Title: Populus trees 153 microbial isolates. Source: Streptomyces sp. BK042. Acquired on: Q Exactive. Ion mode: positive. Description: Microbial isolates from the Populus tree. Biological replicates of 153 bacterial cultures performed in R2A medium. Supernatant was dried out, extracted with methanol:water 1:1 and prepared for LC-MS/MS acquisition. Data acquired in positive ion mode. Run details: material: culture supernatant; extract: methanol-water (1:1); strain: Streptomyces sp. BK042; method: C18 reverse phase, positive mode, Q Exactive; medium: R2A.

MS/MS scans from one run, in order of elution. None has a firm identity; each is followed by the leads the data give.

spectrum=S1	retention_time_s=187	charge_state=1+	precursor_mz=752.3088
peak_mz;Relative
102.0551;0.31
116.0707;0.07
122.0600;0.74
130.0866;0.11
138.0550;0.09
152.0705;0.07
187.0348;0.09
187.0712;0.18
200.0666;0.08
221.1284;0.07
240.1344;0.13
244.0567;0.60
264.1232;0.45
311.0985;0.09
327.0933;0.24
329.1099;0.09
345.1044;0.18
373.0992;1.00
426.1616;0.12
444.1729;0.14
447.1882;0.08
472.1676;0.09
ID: Small ions: 152.0705 C8H10NO2+, 138.0550 C7H8NO2+, 130.0866 C6H12NO2+, 122.0600 C7H8NO+, 116.0707 C5H10NO2+, 102.0551 C4H8NO2+. Tentative formulas, best first: C31H50N3O18+ (100% of fragment height). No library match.

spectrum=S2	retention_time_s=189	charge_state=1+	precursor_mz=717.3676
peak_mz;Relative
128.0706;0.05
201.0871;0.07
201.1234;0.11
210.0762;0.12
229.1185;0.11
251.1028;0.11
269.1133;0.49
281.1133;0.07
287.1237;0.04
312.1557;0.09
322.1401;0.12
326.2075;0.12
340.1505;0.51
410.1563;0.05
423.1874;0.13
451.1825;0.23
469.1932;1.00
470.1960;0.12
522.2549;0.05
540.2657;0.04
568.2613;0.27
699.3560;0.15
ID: Best ion formula, uncertain: C31H53N6O13+.
Peak assignments: m/z 128.0706 C6H10NO2+; m/z 201.0871 C8H13N2O4+; m/z 201.1234 C9H17N2O3+; m/z 210.0762 C10H12NO4+; m/z 229.1185 C10H17N2O4+; m/z 251.1028 C12H15N2O4+; m/z 269.1133 C12H17N2O5+; m/z 281.1133 C13H17N2O5+; m/z 287.1237 C12H19N2O6+; m/z 312.1557 C14H22N3O5+; m/z 322.1401 C15H20N3O5+; m/z 326.2075 C16H28N3O4+; m/z 340.1505 C15H22N3O6+; m/z 410.1563 C18H24N3O8+; m/z 568.2613 C25H38N5O10+; m/z 699.3560 C31H51N6O12+

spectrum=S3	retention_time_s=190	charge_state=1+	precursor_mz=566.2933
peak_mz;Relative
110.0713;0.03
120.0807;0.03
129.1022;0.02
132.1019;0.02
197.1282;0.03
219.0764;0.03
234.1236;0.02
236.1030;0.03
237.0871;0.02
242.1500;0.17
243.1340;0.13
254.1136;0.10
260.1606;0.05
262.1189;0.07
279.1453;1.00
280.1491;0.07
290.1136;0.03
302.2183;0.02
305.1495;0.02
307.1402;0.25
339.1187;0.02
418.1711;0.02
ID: No formula scored well. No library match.

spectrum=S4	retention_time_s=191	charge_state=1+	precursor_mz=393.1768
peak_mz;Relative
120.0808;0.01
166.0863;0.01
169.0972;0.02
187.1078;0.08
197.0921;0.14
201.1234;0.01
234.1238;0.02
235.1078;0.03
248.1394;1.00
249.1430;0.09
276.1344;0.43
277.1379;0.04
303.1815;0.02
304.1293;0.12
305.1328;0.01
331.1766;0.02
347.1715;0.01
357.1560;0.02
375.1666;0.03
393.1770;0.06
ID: Best ion formula, uncertain: C18H25N4O6+.
Peak assignments: m/z 187.1078 C8H15N2O3+; m/z 197.0921 C9H13N2O3+; m/z 248.1394 C13H18N3O2+; m/z 276.1344 C14H18N3O3+; m/z 304.1293 C15H18N3O4+; m/z 393.1770 C18H25N4O6+ (precursor)

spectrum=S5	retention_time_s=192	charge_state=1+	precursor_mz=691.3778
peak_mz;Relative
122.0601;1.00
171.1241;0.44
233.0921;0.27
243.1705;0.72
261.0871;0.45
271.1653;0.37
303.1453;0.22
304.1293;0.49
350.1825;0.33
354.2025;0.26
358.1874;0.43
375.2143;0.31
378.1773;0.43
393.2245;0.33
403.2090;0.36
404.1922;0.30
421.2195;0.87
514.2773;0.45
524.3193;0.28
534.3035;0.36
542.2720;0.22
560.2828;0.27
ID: Small ions: 171.1241 C7H15N4O+, 122.0601 C7H8NO+. No formula scored well. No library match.

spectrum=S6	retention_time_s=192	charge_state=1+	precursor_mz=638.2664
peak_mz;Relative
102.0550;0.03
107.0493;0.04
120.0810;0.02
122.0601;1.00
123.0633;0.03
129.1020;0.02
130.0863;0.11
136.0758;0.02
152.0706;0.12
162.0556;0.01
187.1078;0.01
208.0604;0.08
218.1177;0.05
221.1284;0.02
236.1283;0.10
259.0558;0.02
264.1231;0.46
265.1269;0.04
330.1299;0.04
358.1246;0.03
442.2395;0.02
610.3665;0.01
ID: Small ions: 152.0706 C8H10NO2+, 130.0863 C6H12NO2+, 122.0601 C7H8NO+. No formula scored well. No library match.

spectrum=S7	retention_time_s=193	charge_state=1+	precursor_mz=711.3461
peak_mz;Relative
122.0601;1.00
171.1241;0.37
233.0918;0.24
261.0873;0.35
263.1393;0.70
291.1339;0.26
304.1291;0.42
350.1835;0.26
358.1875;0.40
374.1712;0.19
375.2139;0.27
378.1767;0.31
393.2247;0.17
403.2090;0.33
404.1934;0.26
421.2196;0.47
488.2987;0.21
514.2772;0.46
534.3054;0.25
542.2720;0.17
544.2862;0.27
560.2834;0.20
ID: Small ions: 171.1241 C7H15N4O+, 122.0601 C7H8NO+. Tentative formulas, best first: C34H47N8O9+ (100% of fragment height). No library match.

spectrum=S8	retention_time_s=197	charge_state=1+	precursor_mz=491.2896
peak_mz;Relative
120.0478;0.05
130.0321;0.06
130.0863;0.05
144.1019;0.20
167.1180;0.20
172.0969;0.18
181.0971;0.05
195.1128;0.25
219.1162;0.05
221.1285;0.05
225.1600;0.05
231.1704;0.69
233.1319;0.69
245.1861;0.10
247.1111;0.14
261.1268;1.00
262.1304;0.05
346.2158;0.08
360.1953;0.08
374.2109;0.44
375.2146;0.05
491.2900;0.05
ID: Ion C22H43N4O6S+, likely [M+H]+ of C22H42N4O6S; structure open.
Peak assignments: m/z 120.0478 C4H10NOS+; m/z 130.0321 C5H8NOS+; m/z 130.0863 C6H12NO2+; m/z 144.1019 C7H14NO2+; m/z 167.1180 C9H15N2O+; m/z 172.0969 C8H14NO3+; m/z 181.0971 C9H13N2O2+; m/z 195.1128 C10H15N2O2+; m/z 221.1285 C12H17N2O2+; m/z 225.1600 C12H21N2O2+; m/z 231.1704 C11H23N2O3+; m/z 245.1861 C12H25N2O3+; m/z 346.2158 C16H32N3O3S+; m/z 360.1953 C16H30N3O4S+; m/z 374.2109 C17H32N3O4S+; m/z 491.2900 C22H43N4O6S+ (precursor)

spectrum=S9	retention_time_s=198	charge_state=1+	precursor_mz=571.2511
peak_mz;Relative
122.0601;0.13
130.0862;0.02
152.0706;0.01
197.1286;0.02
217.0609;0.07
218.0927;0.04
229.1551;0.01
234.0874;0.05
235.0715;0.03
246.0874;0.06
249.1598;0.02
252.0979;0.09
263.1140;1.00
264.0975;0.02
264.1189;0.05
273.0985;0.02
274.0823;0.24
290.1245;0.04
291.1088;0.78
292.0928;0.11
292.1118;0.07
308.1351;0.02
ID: Best ion formula, uncertain: C27H35N6O8+.
Peak assignments: m/z 122.0601 C7H8NO+; m/z 217.0609 C11H9N2O3+; m/z 234.0874 C11H12N3O3+; m/z 246.0874 C12H12N3O3+; m/z 252.0979 C11H14N3O4+; m/z 263.1140 C12H15N4O3+; m/z 274.0823 C13H12N3O4+; m/z 292.0928 C13H14N3O5+

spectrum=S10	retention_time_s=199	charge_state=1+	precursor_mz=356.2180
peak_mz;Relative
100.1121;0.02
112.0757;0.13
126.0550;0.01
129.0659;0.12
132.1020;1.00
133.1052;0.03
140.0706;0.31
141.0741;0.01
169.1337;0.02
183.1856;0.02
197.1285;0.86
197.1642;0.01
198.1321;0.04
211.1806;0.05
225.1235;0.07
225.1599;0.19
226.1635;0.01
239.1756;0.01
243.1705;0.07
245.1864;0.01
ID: Ion C17H30N3O5+, likely [M+H]+ of C17H29N3O5; structure open.
Peak assignments: m/z 112.0757 C6H10NO+; m/z 129.0659 C5H9N2O2+; m/z 132.1020 C6H14NO2+; m/z 140.0706 C7H10NO2+; m/z 197.1285 C10H17N2O2+; m/z 211.1806 C12H23N2O+; m/z 225.1235 C11H17N2O3+; m/z 225.1599 C12H21N2O2+; m/z 243.1705 C12H23N2O3+

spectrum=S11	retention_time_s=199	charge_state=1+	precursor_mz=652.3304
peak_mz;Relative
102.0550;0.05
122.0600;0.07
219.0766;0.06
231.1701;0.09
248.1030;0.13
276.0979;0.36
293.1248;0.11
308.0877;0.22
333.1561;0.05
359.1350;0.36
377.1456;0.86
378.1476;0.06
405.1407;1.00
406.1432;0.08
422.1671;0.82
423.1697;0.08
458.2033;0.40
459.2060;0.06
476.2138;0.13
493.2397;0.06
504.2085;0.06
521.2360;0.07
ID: Small ions: 122.0600 C7H8NO+, 102.0550 C4H8NO2+. No formula scored well. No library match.

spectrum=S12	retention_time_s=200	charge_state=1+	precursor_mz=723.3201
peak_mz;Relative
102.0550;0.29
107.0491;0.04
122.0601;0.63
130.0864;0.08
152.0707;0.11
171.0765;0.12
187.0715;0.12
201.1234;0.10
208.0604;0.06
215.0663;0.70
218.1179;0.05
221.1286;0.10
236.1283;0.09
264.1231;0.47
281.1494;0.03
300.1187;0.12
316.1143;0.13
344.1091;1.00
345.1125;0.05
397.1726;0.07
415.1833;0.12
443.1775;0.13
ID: Small ions: 171.0765 C7H11N2O3+, 152.0707 C8H10NO2+, 130.0864 C6H12NO2+, 122.0601 C7H8NO+, 102.0550 C4H8NO2+. No formula scored well. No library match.

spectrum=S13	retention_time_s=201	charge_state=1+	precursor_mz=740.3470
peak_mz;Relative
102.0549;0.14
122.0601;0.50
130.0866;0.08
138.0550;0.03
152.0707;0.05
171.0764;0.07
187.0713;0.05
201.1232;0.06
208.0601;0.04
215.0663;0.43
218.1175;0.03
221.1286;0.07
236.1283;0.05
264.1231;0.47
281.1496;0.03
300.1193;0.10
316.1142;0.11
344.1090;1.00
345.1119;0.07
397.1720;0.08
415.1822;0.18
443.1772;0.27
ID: Small ions: 171.0764 C7H11N2O3+, 130.0866 C6H12NO2+, 122.0601 C7H8NO+, 102.0549 C4H8NO2+. No formula scored well. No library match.

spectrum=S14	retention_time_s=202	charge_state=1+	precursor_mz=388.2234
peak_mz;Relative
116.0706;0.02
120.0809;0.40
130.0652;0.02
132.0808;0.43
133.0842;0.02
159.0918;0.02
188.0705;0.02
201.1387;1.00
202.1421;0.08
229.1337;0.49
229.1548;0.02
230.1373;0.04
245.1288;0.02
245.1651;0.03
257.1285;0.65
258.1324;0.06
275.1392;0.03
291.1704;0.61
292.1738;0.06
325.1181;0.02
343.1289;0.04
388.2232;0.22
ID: Ion C21H30N3O4+, likely [M+H]+ of C21H29N3O4; structure open.
Peak assignments: m/z 120.0809 C8H10N+; m/z 132.0808 C9H10N+; m/z 201.1387 C13H17N2+; m/z 229.1337 C14H17N2O+; m/z 257.1285 C15H17N2O2+; m/z 291.1704 C16H23N2O3+; m/z 388.2232 C21H30N3O4+ (precursor)

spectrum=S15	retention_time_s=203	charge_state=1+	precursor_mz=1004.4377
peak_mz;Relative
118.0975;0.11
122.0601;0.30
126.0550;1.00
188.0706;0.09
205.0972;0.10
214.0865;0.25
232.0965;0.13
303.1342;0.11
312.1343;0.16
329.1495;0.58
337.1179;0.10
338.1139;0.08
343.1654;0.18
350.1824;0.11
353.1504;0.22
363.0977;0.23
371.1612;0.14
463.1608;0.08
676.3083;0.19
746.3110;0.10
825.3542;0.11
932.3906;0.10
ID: Small ions: 126.0550 C6H8NO2+, 122.0601 C7H8NO+, 118.0975 C4H12N3O+. No formula scored well. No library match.

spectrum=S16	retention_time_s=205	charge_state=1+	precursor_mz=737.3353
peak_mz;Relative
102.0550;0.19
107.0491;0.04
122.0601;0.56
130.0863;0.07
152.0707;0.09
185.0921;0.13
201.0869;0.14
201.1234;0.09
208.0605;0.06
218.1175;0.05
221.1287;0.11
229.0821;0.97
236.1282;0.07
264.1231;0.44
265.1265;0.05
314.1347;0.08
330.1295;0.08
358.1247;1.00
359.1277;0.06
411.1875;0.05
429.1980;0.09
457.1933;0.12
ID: Small ions: 152.0707 C8H10NO2+, 130.0863 C6H12NO2+, 122.0601 C7H8NO+, 102.0550 C4H8NO2+. No formula scored well. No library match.

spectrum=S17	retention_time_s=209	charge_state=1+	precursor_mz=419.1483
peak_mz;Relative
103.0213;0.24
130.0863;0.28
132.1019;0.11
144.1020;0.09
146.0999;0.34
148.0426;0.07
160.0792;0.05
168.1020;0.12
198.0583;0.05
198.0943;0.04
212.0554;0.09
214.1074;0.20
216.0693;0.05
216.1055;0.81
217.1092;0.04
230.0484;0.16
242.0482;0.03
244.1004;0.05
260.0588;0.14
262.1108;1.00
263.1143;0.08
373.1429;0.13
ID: Neutral losses: CH2O2 to 373.1429. Tentative formulas, best first: C17H27N2O8S+ (96% of fragment height). Top candidate: [M+H]+ of C17H26N2O8S. Assuming C17H27N2O8S+: fragments: 373.1429 C16H25N2O6S+, 262.1108 C11H20NO4S+, 260.0588 C10H14NO5S+, 244.1004 C11H18NO3S+, 230.0484 C9H12NO4S+, 216.1055 C10H18NO2S+, 216.0693 C9H14NO3S+, 214.1074 C10H16NO4+, 212.0554 C9H10NO5+, 198.0943 C10H16NOS+, 198.0583 C9H12NO2S+, 168.1020 C9H14NO2+, 160.0792 C7H14NOS+, 148.0426 C5H10NO2S+, 146.0999 C7H16NS+, 144.1020 C7H14NO2+, 132.1019 C6H14NO2+, 130.0863 C6H12NO2+, 103.0213 C4H7OS+. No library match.

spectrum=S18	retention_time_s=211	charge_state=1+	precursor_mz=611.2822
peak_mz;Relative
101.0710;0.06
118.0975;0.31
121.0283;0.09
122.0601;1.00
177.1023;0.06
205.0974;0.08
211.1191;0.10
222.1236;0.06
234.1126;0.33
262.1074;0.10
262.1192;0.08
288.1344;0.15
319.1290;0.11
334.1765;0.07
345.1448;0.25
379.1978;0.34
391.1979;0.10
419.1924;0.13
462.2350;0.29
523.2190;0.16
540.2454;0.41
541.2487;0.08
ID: Small ions: 122.0601 C7H8NO+, 118.0975 C4H12N3O+, 101.0710 C4H9N2O+. Tentative formulas, best first: C30H39N6O8+ (97% of fragment height). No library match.

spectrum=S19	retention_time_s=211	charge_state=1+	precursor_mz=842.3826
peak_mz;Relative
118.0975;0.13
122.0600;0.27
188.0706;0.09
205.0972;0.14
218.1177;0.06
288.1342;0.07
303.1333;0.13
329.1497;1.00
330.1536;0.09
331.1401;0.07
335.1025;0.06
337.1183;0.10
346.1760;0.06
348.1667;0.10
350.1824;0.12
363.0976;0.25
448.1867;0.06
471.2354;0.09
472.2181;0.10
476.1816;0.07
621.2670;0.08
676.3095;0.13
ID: Small ions: 122.0600 C7H8NO+, 118.0975 C4H12N3O+. No formula scored well. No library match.

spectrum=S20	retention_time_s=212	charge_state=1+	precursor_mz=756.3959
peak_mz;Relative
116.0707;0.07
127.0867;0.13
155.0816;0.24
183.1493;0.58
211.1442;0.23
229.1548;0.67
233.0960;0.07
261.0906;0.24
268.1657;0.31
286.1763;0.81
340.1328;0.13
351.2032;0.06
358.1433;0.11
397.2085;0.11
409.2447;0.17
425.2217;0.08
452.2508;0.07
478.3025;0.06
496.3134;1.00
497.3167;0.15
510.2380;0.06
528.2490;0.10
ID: Small ions: 155.0816 C7H11N2O2+, 127.0867 C6H11N2O+, 116.0707 C5H10NO2+. No formula scored well. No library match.

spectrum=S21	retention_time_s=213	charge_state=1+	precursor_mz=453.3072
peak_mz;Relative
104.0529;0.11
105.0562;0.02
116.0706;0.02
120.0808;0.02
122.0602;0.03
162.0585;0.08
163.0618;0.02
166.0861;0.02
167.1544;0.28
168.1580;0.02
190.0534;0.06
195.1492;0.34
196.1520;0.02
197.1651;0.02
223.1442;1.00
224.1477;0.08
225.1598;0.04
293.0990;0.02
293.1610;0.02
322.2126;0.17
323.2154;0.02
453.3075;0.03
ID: Best ion formula, uncertain: C23H41N4O5+.
Peak assignments: m/z 167.1544 C10H19N2+; m/z 195.1492 C11H19N2O+; m/z 223.1442 C12H19N2O2+; m/z 322.2126 C17H28N3O3+; m/z 453.3075 C23H41N4O5+ (precursor)

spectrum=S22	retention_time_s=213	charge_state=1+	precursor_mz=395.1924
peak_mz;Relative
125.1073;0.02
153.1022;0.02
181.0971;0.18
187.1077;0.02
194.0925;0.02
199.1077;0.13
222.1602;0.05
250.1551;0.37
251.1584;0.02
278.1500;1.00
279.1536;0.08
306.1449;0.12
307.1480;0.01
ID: Ion C18H27N4O6+, likely [M+H]+ of C18H26N4O6; structure open.
Peak assignments: m/z 181.0971 C9H13N2O2+; m/z 199.1077 C9H15N2O3+; m/z 222.1602 C12H20N3O+; m/z 250.1551 C13H20N3O2+; m/z 278.1500 C14H20N3O3+; m/z 306.1449 C15H20N3O4+
